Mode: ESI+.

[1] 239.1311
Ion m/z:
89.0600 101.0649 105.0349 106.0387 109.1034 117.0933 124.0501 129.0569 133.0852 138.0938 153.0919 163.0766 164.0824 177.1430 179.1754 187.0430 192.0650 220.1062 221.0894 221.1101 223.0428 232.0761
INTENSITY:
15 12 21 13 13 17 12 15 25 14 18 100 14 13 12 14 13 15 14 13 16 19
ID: Low-mass fragments fit 106.0387 C5H4N3+, 89.0600 C4H9O2+. Commonly read as 89.0600 (polyethylene glycol unit), though other structures fit. RT = 60 s

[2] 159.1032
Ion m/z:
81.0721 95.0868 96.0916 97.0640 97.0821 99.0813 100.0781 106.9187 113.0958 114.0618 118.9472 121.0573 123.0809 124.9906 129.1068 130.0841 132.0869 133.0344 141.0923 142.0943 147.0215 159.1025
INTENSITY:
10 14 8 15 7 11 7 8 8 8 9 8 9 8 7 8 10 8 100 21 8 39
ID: Mass differences fit H2O to 141.0923, C2H4O2 to 99.0813, CH2O2 + H2O to 95.0868. RT = 73 s

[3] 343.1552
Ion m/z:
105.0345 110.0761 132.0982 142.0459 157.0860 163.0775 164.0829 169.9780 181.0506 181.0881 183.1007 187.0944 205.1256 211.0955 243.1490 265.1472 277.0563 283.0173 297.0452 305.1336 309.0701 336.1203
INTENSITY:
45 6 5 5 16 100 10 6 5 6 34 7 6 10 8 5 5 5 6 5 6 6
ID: Composition C20H23O5+; not identified further. Some main peaks are unassigned, so the spectrum may be mixed. RT = 52 s

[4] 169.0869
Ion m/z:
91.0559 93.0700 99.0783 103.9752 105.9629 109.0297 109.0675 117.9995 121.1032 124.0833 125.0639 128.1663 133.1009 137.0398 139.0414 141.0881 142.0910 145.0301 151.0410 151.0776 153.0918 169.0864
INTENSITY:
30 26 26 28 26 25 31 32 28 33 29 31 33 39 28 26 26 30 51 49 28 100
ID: Tentative composition C9H13O3+. A better scan would help confirm this. Some main peaks are unassigned, so the spectrum may be mixed. RT = 59 s

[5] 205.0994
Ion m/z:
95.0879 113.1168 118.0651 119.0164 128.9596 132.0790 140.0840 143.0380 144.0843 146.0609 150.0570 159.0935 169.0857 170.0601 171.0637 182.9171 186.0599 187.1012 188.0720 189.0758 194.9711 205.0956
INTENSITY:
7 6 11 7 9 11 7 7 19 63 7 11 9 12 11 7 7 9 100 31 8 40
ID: Mass differences fit NH3 to 188.0720, CH2O2 to 159.0935. RT = 51 s

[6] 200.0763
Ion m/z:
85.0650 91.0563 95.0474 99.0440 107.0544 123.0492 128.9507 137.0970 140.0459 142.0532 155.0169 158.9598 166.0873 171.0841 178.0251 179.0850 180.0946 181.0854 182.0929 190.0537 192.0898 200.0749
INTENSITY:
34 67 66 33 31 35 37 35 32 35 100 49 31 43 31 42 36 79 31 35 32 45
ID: Mass differences fit H2S to 166.0873, C2H7N to 155.0169. RT = 74 s

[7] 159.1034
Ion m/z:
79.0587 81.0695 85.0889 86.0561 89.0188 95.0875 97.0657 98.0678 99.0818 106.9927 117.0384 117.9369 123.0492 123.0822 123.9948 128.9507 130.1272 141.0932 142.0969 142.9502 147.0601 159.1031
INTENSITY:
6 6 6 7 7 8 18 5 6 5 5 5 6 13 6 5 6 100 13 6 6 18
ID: Mass differences fit H2O to 141.0932, 2 H2O to 123.0822. RT = 74 s

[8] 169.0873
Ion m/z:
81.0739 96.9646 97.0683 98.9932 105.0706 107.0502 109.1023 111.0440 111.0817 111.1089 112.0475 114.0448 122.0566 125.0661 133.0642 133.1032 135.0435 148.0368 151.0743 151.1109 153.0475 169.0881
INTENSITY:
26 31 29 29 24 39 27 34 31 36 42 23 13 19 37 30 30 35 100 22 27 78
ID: Mass differences fit CH2O2 + H2O to 105.0706. Low-mass fragments fit 111.0440 C6H7O2+. RT = 70 s

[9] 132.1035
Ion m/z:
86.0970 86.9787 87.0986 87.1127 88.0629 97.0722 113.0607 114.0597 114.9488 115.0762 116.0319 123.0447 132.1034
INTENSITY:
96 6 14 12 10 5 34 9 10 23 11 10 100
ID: Mass differences fit NH3 to 115.0762, CH2O2 to 86.0970. Low-mass fragments fit 86.0970 C5H12N+. Commonly read as 86.0970 (leucine or isoleucine immonium), though other structures fit. RT = 54 s

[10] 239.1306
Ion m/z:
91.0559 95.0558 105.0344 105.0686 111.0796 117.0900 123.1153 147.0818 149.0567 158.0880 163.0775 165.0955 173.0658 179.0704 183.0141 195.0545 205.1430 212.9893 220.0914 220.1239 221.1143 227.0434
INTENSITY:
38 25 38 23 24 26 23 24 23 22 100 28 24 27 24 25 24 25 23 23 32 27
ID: Low-mass fragments fit 105.0686 C8H9+. RT = 62 s

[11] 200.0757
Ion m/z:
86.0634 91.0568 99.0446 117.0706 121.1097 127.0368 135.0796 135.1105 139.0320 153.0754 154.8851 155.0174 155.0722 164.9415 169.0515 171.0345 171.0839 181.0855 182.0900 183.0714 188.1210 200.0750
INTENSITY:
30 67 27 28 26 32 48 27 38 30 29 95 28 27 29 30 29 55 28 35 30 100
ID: Mass differences fit C2H7N to 155.0174. Low-mass fragments fit 99.0446 C5H7O2+. RT = 71 s

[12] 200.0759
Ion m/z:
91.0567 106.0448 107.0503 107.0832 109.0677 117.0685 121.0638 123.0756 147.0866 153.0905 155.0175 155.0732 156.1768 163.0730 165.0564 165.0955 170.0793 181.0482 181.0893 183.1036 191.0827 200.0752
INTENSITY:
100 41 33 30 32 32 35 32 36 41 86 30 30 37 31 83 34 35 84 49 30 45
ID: Mass differences fit C2H7N to 155.0175. RT = 73 s

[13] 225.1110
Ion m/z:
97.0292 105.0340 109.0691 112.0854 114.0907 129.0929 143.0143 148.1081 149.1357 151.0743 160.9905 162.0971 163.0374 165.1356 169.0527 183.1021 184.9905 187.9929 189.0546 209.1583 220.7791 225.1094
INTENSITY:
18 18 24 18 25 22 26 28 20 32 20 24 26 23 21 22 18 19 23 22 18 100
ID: Tentative composition C10H18NaO4+. This spectrum alone may not be enough to confirm it. Some main peaks are unassigned, so the spectrum may be mixed. RT = 63 s

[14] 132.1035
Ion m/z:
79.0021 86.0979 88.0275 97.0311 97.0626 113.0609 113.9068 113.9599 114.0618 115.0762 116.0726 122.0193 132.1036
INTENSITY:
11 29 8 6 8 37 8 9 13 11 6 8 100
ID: Mass differences fit NH3 to 115.0762, CH2O2 to 86.0979. RT = 55 s

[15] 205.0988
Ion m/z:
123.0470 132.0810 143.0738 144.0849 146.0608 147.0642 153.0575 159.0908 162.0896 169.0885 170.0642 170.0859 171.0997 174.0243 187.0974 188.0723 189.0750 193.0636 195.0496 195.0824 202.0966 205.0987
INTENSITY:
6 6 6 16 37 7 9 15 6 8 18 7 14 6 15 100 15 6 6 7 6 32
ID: Tentative composition C11H13N2O2+. A better scan would help confirm this. RT = 49 s

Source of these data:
Organism or sample type: Homo sapiens
Mass spectrometer: maXis
Preparation in this study: Swab samples analyzed by LC-MS on a C18 column in positive mode, maXis instrument.
Material: skin swab, eye
Method: C18 column, positive mode, maXis
Project: Surferbiome London
Accession: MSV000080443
